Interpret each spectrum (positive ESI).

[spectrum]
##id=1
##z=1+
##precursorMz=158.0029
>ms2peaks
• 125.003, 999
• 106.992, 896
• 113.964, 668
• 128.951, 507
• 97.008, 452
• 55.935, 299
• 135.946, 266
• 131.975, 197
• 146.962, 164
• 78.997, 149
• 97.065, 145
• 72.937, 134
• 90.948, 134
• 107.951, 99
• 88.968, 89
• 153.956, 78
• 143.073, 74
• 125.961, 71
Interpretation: Likely iron adduct ion: FeC5H10O2+. A better scan would help confirm this. Estimated probability 0.95. Observed at 2.1 min.

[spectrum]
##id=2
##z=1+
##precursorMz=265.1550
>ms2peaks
• 265.154, 999 [C14H21N2O3+ precursor]
• 72.081, 463 [C4H10N+ (C10H11NO3 lost)]
• 80.050, 289 [C5H6N+ (C9H15NO3 lost)]
• 122.071, 278
• 86.096, 223 [C5H12N+ (C9H9NO3 lost)]
• 86.060, 220 [C4H8NO+ (C10H13NO2 lost)]
• 166.087, 206 [C9H12NO2+ (C5H9NO lost)]
• 203.071, 183
• 220.097, 171 [C12H14NO3+ (C2H7N lost)]
• 248.092, 141
• 130.050, 133 [C5H8NO3+ (C9H13N lost)]
• 221.128, 130 [C12H17N2O2+ (C2H4O lost)]
• 139.039, 116 [C7H7O3+ (C7H14N2 lost)]
• 231.065, 112
• 120.081, 97 [C8H10N+ (C6H11NO3 lost)]
• 150.092, 94 [C9H12NO+ (C5H9NO2 lost)]
• 188.071, 89 [C11H10NO2+ (C3H11NO lost)]
• 55.055, 84 [C4H7+]
Interpretation: Likely formula C14H20N2O3 ([M+H]+, ion C14H21N2O3+). Estimated probability 0.73. Observed at 2.1 min.
Ranked candidates for C14H20N2O3 [M+H]+: Valylphenylalanine, CC(C)C(N)C(=O)NC(Cc1ccccc1)C(=O)O: 0.43; something else: 0.57

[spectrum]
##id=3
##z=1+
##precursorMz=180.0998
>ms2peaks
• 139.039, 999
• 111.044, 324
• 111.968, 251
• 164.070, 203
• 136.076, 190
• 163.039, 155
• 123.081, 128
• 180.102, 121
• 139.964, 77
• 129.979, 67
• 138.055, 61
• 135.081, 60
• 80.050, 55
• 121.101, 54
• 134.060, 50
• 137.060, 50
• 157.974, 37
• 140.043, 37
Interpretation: Ion formula C8H15NNaO2+; adduct and structure open. This ion alone may not settle the call. Much of the strong signal is not assigned to this ion. Observed at 2.1 min.

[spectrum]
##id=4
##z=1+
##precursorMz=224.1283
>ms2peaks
• 224.128, 999 [C12H18NO3+ precursor]
• 110.060, 382 [C6H8NO+ (C6H10O2 lost)]
• 179.118, 164
• 155.975, 155
• 200.973, 138
• 153.066, 118
• 125.108, 118
• 181.097, 111
• 126.055, 110 [C6H8NO2+ (C6H10O lost)]
• 180.102, 106 [C10H14NO2+ (C2H4O lost)]
• 177.957, 93
• 101.060, 80 [C5H9O2+ (C7H9NO lost)]
• 156.983, 72
• 113.964, 72
• 69.070, 70 [C5H9+ (C7H9NO3 lost)]
• 86.096, 69 [C5H12N+ (C7H6O3 lost)]
• 178.086, 67 [C10H12NO2+ (C2H6O lost)]
• 93.070, 66 [C7H9+ (C5H9NO3 lost)]
Interpretation: Tentative composition C12H18NO3+. Estimated probability 0.86. Observed at 2.1 min.

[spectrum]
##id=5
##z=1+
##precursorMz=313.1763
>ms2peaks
• 158.118, 999 [C8H16NO2+ (C7H9NO3 lost)]
• 313.175, 510 [C15H25N2O5+ precursor]
• 156.102, 135 [C8H14NO2+ (C7H11NO3 lost)]
• 70.065, 69 [C4H8N+]
• 296.136, 64
• 113.082, 60
• 97.065, 49 [C6H9O+]
• 130.109, 48
• 81.034, 45 [C5H5O+]
• 86.060, 41 [C4H8NO+]
• 86.096, 38
• 267.133, 37
• 84.081, 33
• 154.086, 32
• 261.075, 32
• 233.080, 32
Interpretation: Tentative composition C15H25N2O5+. This ion alone may not settle the call. Estimated probability 0.58. Observed at 2.1 min.

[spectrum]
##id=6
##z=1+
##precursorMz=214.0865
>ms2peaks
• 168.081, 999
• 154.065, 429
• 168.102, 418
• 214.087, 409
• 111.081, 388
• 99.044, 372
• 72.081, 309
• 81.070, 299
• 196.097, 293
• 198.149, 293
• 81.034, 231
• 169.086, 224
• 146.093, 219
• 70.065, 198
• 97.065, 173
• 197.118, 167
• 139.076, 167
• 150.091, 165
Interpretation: Tentative composition C13H12NO2+. Observed at 2.1 min.

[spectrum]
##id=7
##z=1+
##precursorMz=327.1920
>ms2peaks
• 210.113, 999 [C11H16NO3+ (C5H11NO2 lost)]
• 180.102, 465 [C10H14NO2+ (C6H13NO3 lost)]
• 327.192, 392 [C16H27N2O5+ precursor]
• 116.071, 177 [C5H10NO2+]
• 211.116, 157
• 72.081, 136 [C4H10N+]
• 86.096, 133 [C5H12N+]
• 192.102, 130 [C11H14NO2+ (C5H13NO3 lost)]
• 70.065, 120 [C4H8N+]
• 170.118, 102 [C9H16NO2+ (C7H11NO3 lost)]
• 184.043, 82
• 120.081, 81 [C8H10N+]
• 185.165, 81 [C10H21N2O+ (C6H6O4 lost)]
• 146.097, 80 [C10H12N+ (C6H15NO5 lost)]
• 80.050, 79 [C5H6N+]
• 181.106, 76
• 164.107, 56 [C10H14NO+ (C6H13NO4 lost)]
• 101.060, 52 [C5H9O2+]
Interpretation: Tentative composition C16H27N2O5+. Estimated probability 0.71. Observed at 2.2 min.

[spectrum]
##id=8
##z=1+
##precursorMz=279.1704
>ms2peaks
• 136.076, 999 [C8H10NO+ (C7H13NO2 lost)]
• 263.138, 535
• 96.044, 522 [C5H6NO+ (C10H17NO2 lost)]
• 86.096, 489 [C5H12N+ (C10H11NO3 lost)]
• 264.086, 479
• 235.144, 426 [C13H19N2O2+ (C2H4O lost)]
• 140.071, 418 [C7H10NO2+ (C8H13NO lost)]
• 70.065, 410 [C4H8N+]
• 264.122, 401
• 101.060, 313 [C5H9O2+ (C10H14N2O lost)]
• 116.071, 272 [C5H10NO2+ (C10H13NO lost)]
• 150.055, 264 [C8H8NO2+ (C7H15NO lost)]
• 84.081, 252 [C5H10N+ (C10H13NO3 lost)]
• 263.102, 246
• 165.065, 240 [C8H9N2O2+ (C7H14O lost)]
• 158.117, 234 [C8H16NO2+ (C7H7NO lost)]
• 72.081, 222 [C4H10N+]
• 236.091, 219
Interpretation: Tentative composition C15H23N2O3+. Estimated probability 0.57. Observed at 2.2 min.

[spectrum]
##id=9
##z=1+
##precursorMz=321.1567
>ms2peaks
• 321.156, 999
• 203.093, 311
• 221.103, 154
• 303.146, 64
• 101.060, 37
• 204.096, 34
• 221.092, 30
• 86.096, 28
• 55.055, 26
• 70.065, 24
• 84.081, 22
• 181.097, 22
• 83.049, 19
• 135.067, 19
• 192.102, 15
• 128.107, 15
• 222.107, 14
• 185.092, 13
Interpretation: Mass differences fit H2O to 303.146. Fragments with one fitting formula: 135.067 C6H7N4+, 101.060 C5H9O2+, 86.096 C5H12N+, 84.081 C5H10N+, 83.049 C5H7O+, 70.065 C4H8N+, 55.055 C4H7+. Tentative formulas, best first: C15H21N4O4+ 0.48. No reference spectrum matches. Observed at 2.2 min.

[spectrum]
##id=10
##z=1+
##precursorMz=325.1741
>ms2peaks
• 325.175, 999 [C16H25N2O5+ precursor]
• 180.102, 581 [C10H14NO2+ (C6H11NO3 lost)]
• 112.076, 557 [C6H10NO+]
• 140.071, 487 [C7H10NO2+ (C9H15NO3 lost)]
• 307.165, 352 [C16H23N2O4+ (H2O lost)]
• 207.113, 343 [C11H15N2O2+ (C5H10O3 lost)]
• 84.081, 334 [C5H10N+]
• 101.060, 306 [C5H9O2+]
• 210.113, 253 [C11H16NO3+ (C5H9NO2 lost)]
• 225.123, 246 [C11H17N2O3+ (C5H8O2 lost)]
• 96.044, 238 [C5H6NO+]
• 89.060, 230 [C4H9O2+]
• 130.086, 228 [C6H12NO2+ (C10H13NO3 lost)]
• 55.055, 167 [C4H7+]
• 281.186, 149 [C15H25N2O3+ (CO2 lost)]
• 70.065, 149 [C4H8N+]
• 125.071, 148 [C6H9N2O+]
• 133.086, 133 [C6H13O3+ (C10H12N2O2 lost)]
Interpretation: Tentative composition C16H25N2O5+. A better scan would help confirm this. Estimated probability 0.68. Observed at 2.2 min.

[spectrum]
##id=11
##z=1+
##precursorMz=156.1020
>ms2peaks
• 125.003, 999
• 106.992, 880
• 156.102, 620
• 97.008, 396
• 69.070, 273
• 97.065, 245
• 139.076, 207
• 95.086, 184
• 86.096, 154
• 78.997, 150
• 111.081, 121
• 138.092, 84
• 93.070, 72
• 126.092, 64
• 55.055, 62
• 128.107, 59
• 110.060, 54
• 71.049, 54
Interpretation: Likely formula C8H13NO2 ([M+H]+, ion C8H14NO2+). Much of the strong signal is not assigned to this ion. Observed at 2.3 min.

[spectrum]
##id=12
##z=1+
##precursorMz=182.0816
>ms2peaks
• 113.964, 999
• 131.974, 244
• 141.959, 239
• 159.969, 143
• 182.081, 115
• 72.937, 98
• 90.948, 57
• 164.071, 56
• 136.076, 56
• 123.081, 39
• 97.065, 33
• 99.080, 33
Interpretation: Tentative composition C9H12NO3+. Much of the strong signal is not assigned to this ion. Observed at 2.3 min.

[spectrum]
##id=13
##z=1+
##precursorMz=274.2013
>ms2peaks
• 70.065, 999 [C4H8N+]
• 176.071, 116
• 126.055, 58 [C6H8NO2+ (C8H20O2 lost)]
• 101.060, 48 [C5H9O2+ (C9H19NO2 lost)]
• 131.049, 44 [C9H7O+ (C5H21NO3 lost)]
• 83.049, 37
• 153.091, 35
• 55.055, 35
• 113.082, 34
• 108.044, 34
• 211.133, 34
• 95.049, 33
• 71.069, 30
Interpretation: Likely formula C14H27NO4 ([M+H]+, ion C14H28NO4+). Estimated probability 0.76. Observed at 2.3 min.

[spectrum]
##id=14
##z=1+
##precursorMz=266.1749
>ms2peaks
• 266.175, 999 [C15H24NO3+ precursor]
• 101.060, 80 [C5H9O2+ (C10H15NO lost)]
• 230.031, 77
• 204.138, 72 [C13H18NO+ (C2H6O2 lost)]
• 100.076, 65 [C5H10NO+ (C10H14O2 lost)]
• 222.113, 57 [C12H16NO3+ (C3H8 lost)]
• 190.086, 57
• 250.107, 50
• 72.081, 49 [C4H10N+ (C11H14O3 lost)]
• 55.055, 48 [C4H7+]
• 154.086, 48 [C8H12NO2+ (C7H12O lost)]
• 166.086, 44 [C9H12NO2+ (C6H12O lost)]
• 84.081, 43 [C5H10N+ (C10H14O3 lost)]
• 222.149, 42 [C13H20NO2+ (C2H4O lost)]
• 137.060, 40 [C8H9O2+ (C7H15NO lost)]
• 59.050, 35 [C3H7O+]
• 248.128, 35
• 112.076, 33 [C6H10NO+ (C9H14O2 lost)]
Interpretation: Likely formula C15H23NO3 ([M+H]+, ion C15H24NO3+). Estimated probability 0.90. Observed at 2.3 min.
Ranked candidates for C15H23NO3 [M+H]+: oxprenolol, C=CCOc1ccccc1OCC(O)CNC(C)C: 0.16; something else: 0.84

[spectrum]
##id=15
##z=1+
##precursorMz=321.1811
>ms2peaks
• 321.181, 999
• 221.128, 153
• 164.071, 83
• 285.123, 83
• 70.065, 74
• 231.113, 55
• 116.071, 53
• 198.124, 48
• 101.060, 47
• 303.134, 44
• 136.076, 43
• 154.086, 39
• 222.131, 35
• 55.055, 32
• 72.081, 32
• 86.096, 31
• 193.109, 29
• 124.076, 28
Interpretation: Fragments with one fitting formula: 154.086 C8H12NO2+, 136.076 C8H10NO+, 124.076 C7H10NO+, 116.071 C5H10NO2+, 101.060 C5H9O2+, 86.096 C5H12N+, 72.081 C4H10N+, 70.065 C4H8N+, 55.055 C4H7+. No confident formula. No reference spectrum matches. Observed at 2.3 min.

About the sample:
Organism or sample type: Homo sapiens
Acquired on: Q Exactive
Run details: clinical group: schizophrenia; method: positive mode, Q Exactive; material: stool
Dataset: Schizophrenia and aging study
Tags: Metabolomics, Stool, LC/MS
